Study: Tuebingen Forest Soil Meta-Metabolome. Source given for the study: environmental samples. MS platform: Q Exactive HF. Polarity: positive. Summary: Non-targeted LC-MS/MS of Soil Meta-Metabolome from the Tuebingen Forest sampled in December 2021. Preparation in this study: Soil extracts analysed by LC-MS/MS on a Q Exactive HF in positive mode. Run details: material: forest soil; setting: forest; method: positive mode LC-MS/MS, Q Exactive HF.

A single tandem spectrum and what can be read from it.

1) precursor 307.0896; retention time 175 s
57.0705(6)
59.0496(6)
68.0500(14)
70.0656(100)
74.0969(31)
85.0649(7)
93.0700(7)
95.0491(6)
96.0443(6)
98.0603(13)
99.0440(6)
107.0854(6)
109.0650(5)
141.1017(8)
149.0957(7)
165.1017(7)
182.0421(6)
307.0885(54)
Low-mass fragments fit 109.0650 C7H9O+, 99.0440 C5H7O2+, 98.0603 C5H8NO+, 96.0443 C5H6NO+, 95.0491 C6H7O+, 93.0700 C7H9+, 85.0649 C5H9O+, 74.0969 C4H12N+, 70.0656 C4H8N+, 68.0500 C4H6N+, 59.0496 C3H7O+, 57.0705 C4H9+. Candidate ion formulas, none certain: C18H15N2OS+ (72% of fragment height). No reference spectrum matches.
